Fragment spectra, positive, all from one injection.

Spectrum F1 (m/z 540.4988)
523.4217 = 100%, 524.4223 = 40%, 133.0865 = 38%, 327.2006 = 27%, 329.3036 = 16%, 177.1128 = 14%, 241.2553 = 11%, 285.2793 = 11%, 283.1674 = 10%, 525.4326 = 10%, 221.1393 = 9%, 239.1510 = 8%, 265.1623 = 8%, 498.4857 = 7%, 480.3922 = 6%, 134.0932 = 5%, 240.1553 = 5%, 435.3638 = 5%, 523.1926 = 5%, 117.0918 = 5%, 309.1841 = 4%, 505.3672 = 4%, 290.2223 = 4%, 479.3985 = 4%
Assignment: Ion formula probably C33H66NO4+. Much of the strong signal is not assigned to this ion. Retention 7.4 min.

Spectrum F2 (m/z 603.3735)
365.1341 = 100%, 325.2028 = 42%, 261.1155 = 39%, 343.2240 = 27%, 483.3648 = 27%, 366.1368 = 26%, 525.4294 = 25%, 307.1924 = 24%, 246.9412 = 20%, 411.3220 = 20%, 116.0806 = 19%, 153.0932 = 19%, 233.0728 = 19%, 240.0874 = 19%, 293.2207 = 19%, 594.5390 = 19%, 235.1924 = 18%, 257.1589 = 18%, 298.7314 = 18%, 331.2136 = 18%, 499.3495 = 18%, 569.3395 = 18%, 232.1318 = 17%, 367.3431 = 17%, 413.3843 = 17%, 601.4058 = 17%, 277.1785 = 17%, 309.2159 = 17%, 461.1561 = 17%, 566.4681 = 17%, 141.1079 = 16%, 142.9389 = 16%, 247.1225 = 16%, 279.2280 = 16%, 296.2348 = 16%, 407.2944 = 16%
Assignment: Ion formula probably C28H59O11S+. This ion alone may not settle the call. Retention 7.5 min.

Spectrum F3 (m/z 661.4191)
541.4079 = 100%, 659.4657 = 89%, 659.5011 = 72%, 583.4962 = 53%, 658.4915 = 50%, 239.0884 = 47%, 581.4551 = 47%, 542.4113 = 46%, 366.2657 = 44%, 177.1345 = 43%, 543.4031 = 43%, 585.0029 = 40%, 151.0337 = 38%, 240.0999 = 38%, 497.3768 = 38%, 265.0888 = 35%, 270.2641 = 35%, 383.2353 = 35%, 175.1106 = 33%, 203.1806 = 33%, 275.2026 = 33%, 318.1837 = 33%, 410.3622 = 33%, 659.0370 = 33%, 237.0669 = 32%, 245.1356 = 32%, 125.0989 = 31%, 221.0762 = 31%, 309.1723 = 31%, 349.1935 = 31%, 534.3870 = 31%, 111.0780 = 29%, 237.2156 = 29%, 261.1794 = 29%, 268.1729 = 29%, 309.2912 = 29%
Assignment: Ion formula probably C31H65O12S+. This ion alone may not settle the call. Retention 8.2 min.

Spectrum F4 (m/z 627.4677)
325.1985 = 100% "C18H29O5+", 326.2013 = 16%
Assignment: [M+H]+ of C32H66O11; a weak lead is CCCCCCCCCCCCOCCOCCOCCOCCOCCOCCOCCOCCOCCOCCO or something close to it. This scan alone may not settle the call. Retention 6.7 min.
Candidates for C32H66O11 [M+H]+, with the chance of each: 0.65 CCCCCCCCCCCCOCCOCCOCCOCCOCCOCCOCCOCCOCCOCCO | 0.35 something else

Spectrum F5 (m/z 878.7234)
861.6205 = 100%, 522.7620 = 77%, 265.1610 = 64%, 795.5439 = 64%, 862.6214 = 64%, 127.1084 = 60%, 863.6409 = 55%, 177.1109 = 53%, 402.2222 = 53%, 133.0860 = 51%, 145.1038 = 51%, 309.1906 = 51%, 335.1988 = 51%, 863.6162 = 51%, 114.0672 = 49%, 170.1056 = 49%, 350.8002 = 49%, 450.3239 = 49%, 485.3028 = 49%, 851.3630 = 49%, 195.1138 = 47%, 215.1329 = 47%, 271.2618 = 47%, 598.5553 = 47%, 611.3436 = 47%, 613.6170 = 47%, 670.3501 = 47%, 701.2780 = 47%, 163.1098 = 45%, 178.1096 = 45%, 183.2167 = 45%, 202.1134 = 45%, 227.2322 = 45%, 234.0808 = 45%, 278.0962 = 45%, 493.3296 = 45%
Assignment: Ion formula probably C56H96NO6+. Retention 6.6 min.

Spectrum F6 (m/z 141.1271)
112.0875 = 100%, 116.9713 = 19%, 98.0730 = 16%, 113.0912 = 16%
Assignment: Ion formula probably C9H17O+. Retention 9.6 min.
Candidates for C9H16O [M+H]+, with the chance of each: 0.10 3-nonen-2-one, CCCCCC=CC(C)=O | 0.90 something else

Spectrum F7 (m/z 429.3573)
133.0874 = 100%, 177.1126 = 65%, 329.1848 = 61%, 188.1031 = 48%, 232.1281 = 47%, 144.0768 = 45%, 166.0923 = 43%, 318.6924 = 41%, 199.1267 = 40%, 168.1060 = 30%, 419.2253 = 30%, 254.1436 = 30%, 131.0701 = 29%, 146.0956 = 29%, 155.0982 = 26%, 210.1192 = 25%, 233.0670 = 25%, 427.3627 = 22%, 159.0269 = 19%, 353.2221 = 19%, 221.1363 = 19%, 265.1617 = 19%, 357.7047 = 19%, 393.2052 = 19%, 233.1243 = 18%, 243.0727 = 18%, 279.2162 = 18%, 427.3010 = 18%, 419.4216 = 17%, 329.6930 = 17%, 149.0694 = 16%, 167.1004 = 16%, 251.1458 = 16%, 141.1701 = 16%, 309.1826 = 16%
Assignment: Ion formula probably C25H49O5+. Retention 6.7 min.

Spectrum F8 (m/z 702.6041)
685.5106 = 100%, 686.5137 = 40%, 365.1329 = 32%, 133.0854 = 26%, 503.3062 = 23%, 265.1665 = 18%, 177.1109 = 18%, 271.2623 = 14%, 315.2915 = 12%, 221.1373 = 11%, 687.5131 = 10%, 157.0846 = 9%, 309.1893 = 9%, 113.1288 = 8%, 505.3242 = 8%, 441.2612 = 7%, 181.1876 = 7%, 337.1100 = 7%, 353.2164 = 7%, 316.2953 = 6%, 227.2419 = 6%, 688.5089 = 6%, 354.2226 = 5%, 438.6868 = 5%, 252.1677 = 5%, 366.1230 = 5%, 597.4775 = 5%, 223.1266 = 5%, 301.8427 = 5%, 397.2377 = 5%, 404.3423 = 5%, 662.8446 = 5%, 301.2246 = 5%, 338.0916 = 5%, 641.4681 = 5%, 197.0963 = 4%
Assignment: Ion formula probably C44H80NO5+. Retention 6.6 min.

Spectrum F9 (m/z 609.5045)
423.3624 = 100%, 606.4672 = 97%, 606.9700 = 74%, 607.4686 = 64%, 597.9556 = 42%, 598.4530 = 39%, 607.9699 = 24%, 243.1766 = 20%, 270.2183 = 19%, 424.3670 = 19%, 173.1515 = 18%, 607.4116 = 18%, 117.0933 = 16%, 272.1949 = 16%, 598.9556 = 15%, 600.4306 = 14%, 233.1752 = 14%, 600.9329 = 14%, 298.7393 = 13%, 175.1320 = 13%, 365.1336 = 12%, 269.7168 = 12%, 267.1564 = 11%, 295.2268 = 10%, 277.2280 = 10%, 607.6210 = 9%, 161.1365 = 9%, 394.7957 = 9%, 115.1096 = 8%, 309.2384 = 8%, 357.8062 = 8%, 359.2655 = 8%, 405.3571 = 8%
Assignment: Ion formula probably C32H69N2O8+. This ion alone may not settle the call. Retention 8.9 min.

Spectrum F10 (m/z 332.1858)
149.0599 = 100% "C9H9O2+", 105.0327 = 30% "C7H5O+", 150.0634 = 20%, 198.1247 = 4% "C14H16N+"
Assignment: Ion formula probably C19H26NO4+. This scan alone may not settle the call. Retention 9.4 min.

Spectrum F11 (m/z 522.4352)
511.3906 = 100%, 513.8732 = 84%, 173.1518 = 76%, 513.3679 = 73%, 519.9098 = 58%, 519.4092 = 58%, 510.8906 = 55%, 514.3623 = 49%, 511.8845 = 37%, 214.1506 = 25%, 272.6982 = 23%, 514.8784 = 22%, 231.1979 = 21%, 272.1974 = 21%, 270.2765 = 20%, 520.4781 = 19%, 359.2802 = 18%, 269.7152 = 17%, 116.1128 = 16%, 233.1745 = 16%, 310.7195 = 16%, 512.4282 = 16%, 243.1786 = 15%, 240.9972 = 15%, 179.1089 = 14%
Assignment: Ion formula probably C28H60NO7+. This scan alone may not settle the call. Retention 8.3 min.

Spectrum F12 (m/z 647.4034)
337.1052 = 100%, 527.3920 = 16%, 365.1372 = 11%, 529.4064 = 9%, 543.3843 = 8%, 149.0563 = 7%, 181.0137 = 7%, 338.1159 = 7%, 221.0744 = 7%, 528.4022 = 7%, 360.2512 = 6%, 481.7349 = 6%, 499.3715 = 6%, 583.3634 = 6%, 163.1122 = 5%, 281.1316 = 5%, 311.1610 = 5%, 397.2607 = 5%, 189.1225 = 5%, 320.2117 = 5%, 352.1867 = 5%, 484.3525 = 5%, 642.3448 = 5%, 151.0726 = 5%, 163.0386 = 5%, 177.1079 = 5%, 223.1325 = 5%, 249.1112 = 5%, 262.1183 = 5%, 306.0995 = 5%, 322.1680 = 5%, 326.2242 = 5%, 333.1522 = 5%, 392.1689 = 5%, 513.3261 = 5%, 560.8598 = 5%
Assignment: Ion formula probably C30H63O12S+. This ion alone may not settle the call. Retention 7.6 min.

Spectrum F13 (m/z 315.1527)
149.0599 = 100% "C9H9O2+", 105.0344 = 40% "C7H5O+", 150.0596 = 12%, 151.1117 = 7% "C10H15O+", 137.1351 = 6%, 295.2226 = 6%, 142.0044 = 6%, 222.2009 = 6%, 99.0462 = 6%, 165.0428 = 6%, 182.1068 = 6%, 205.0751 = 6%, 163.0716 = 5% "C8H12NaO2+", 180.0919 = 5%, 260.0493 = 5%, 264.2504 = 5%, 273.2268 = 5%, 287.0803 = 5%, 293.1117 = 5%, 297.2211 = 5%, 106.0357 = 5%, 149.0340 = 5%, 233.0930 = 5%, 268.9024 = 5%, 83.0744 = 4%, 184.0006 = 4%, 277.2214 = 4%, 313.0367 = 4%
Assignment: Ion formula probably C17H24NaO4+. Retention 6.3 min.
Candidates for C17H24O4 [M+Na]+, with the chance of each: 0.19 2-octanoyloxyethyl benzoate, CCCCCCCC(=O)OCCOC(=O)c1ccccc1 | 0.05 2-(2-ethylhexanoyloxy)ethyl benzoate, CCCCC(CC)C(=O)OCCOC(=O)c1ccccc1 | 0.76 something else

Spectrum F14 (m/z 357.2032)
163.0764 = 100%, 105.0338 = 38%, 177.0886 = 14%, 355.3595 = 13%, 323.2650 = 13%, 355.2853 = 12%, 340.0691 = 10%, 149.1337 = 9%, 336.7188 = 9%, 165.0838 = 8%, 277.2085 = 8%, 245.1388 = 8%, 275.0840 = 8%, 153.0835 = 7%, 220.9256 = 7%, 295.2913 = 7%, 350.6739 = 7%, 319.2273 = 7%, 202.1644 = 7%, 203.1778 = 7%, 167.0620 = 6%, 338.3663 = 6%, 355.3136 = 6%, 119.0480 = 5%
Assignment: Ion formula probably C22H29O4+. This scan alone may not settle the call. Retention 6.4 min.

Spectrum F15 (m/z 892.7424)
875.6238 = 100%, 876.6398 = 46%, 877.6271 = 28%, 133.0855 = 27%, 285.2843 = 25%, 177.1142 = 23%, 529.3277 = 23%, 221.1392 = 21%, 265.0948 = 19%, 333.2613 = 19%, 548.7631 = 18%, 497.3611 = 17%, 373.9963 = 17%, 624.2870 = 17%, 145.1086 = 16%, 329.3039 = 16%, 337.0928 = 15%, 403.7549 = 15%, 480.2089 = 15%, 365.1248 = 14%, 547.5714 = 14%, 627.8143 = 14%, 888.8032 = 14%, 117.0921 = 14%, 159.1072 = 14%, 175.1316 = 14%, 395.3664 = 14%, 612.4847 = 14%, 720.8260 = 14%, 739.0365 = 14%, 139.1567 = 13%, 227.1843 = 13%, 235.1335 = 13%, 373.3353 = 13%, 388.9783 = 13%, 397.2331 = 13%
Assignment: Ion formula probably C57H98NO6+. This scan alone may not settle the call. Retention 7.2 min.

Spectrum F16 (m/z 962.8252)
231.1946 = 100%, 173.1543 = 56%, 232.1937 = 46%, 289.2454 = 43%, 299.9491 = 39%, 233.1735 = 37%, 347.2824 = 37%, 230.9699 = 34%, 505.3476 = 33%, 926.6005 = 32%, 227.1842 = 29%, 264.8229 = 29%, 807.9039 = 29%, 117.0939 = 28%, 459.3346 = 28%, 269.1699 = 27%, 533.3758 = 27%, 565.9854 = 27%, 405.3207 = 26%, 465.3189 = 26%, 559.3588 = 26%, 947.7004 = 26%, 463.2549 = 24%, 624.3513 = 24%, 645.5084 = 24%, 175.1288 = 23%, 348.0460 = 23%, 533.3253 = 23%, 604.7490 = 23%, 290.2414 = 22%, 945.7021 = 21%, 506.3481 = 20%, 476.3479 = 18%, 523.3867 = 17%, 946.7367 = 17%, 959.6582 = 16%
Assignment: Ion formula probably C62H108NO6+. This scan alone may not settle the call. Retention 8.1 min.

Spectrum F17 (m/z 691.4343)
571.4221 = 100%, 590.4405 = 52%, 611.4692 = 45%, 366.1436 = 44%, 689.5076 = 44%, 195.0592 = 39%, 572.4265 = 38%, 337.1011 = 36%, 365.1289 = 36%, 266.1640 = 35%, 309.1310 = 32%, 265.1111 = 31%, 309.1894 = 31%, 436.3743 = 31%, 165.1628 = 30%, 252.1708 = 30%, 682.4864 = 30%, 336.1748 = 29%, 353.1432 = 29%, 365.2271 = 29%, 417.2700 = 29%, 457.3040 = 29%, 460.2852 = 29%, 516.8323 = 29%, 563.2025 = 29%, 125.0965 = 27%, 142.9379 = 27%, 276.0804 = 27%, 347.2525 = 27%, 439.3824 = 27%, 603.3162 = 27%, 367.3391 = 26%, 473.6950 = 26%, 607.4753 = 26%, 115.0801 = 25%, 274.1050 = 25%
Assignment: Ion formula probably C32H67O13S+. This ion alone may not settle the call. Retention 7.6 min.

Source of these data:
Organism: Homo sapiens
MS platform: maXis
Preparation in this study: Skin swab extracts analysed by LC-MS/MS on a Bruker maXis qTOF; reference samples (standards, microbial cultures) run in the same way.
Material: skin swab
Project: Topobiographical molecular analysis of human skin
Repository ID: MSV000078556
